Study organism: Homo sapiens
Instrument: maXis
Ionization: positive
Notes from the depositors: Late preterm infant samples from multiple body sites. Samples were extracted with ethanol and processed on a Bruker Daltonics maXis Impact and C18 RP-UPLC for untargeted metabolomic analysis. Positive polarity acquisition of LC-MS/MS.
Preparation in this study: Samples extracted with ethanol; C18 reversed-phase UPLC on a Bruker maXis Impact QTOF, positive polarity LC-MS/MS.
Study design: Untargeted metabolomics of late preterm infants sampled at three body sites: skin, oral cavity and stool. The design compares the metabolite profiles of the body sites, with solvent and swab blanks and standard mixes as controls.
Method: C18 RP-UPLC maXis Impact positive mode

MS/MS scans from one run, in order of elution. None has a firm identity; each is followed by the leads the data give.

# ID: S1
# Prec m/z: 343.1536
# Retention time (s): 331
m_z=163.075 | rel=1000 | annotation=C10H11O2+; m_z=105.033 | rel=966 | annotation=C7H5O+;
m_z=209.058 | rel=149 | annotation=C14H9O2+; m_z=106.037 | rel=86;
m_z=164.078 | rel=79; m_z=149.060 | rel=57 | annotation=C9H9O2+;
m_z=215.020 | rel=41; m_z=107.086 | rel=34;
m_z=197.013 | rel=34; m_z=121.100 | rel=32;
m_z=267.106 | rel=32
$$$$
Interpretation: [M+H]+ of C20H22O5; best candidate, uncertain: Di(propylene glycol) dibenzoate, CC(COCC(C)OC(=O)c1ccccc1)OC(=O)c1ccccc1. Class: Benzene and substituted derivatives. (p = 0.59).
Ranked candidates for C20H22O5 [M+H]+: Di(propylene glycol) dibenzoate, CC(COCC(C)OC(=O)c1ccccc1)OC(=O)c1ccccc1, p=0.59; 2-(2-benzoyloxypropoxy)propyl benzoate, CC(COC(=O)c1ccccc1)OCC(C)OC(=O)c1ccccc1, p=0.11; 3-(3-benzoyloxypropoxy)propyl benzoate, O=C(OCCCOCCCOC(=O)c1ccccc1)c1ccccc1, p=0.10; 2-(1-benzoyloxypropan-2-yloxy)propyl benzoate, CC(COC(=O)c1ccccc1)OC(C)COC(=O)c1ccccc1, p=0.09; not listed, p=0.11

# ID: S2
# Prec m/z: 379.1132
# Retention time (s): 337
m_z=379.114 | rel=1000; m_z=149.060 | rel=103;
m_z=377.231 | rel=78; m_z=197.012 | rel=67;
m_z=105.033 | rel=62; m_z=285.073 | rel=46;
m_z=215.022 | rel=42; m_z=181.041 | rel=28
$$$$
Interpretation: Ion formula probably C20H20NaO6+. A better scan would help confirm this.

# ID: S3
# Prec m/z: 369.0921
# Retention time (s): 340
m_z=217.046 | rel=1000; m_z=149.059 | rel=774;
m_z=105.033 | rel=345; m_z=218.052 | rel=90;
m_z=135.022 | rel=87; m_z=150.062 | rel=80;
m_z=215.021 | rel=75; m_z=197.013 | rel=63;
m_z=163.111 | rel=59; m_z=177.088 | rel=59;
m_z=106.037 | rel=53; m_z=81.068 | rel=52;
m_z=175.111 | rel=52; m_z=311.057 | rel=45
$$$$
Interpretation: Ranked ion formulas (unconfirmed): C15H17N2O9+ (score 0.39, explains 89%); C13H18N2NaO9+ (score 0.20, explains 89%). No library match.

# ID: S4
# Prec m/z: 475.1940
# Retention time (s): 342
m_z=149.059 | rel=1000 | annotation=C9H9O2+; m_z=105.033 | rel=270 | annotation=C7H5O+;
m_z=163.075 | rel=232 | annotation=C10H11O2+; m_z=150.062 | rel=108;
m_z=149.023 | rel=85 | annotation=C8H5O3+; m_z=355.166 | rel=74;
m_z=193.084 | rel=48 | annotation=C11H13O3+; m_z=257.098 | rel=46 | annotation=C19H13O+;
m_z=415.179 | rel=44 | annotation=C23H27O7+ (C2H4O2 lost); m_z=473.303 | rel=41;
m_z=161.038 | rel=37; m_z=361.120 | rel=36
$$$$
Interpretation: C25H31O9+; most likely C25H30O9 as [M+H]+. No structure assigned. Class: Benzene and substituted derivatives. This ion alone may not settle the call. (p = 0.84)

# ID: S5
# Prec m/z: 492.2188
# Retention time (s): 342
m_z=149.060 | rel=1000 | annotation=C9H9O2+; m_z=233.077 | rel=406;
m_z=381.091 | rel=347; m_z=163.075 | rel=312 | annotation=C10H11O2+;
m_z=105.034 | rel=240 | annotation=C7H5O+; m_z=277.065 | rel=195;
m_z=149.023 | rel=189 | annotation=C8H5O3+; m_z=193.085 | rel=103 | annotation=C11H13O3+;
m_z=129.052 | rel=97; m_z=150.063 | rel=91;
m_z=489.313 | rel=68; m_z=164.081 | rel=53;
m_z=375.144 | rel=50 | annotation=C20H23O7+; m_z=334.091 | rel=45 | annotation=C16H16NO7+
$$$$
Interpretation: C25H34NO9+; most likely C25H30O9 as [M+NH4]+. No structure assigned. Class: Benzene and substituted derivatives. This ion alone may not settle the call. (p = 0.78)

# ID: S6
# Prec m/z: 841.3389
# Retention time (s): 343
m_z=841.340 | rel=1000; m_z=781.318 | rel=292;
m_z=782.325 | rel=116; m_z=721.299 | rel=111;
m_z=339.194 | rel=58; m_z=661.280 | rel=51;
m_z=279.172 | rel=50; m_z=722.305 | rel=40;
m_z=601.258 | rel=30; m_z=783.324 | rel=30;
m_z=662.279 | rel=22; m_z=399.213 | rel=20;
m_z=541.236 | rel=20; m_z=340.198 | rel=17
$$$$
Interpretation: Mass differences fit C2H4O2 to 781.318, C6H12O6 to 661.280. No confident formula. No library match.

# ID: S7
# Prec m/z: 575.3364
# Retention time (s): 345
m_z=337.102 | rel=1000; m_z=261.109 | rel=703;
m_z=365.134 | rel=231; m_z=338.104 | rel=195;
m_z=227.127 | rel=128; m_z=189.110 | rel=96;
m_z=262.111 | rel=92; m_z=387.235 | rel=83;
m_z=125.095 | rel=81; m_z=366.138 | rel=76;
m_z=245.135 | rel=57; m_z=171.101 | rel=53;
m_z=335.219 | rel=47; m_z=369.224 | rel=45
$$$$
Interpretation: Ion formula probably C29H51O11+. A better scan would help confirm this. Some main peaks are unassigned, so the spectrum may be mixed.

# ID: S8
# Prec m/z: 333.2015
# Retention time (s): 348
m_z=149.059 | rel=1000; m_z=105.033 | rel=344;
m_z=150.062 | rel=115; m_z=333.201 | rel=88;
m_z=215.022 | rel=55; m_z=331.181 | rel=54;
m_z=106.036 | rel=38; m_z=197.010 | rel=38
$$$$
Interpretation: Ion formula probably C18H30NaO4+. This ion alone may not settle the call. (p = 0.89)
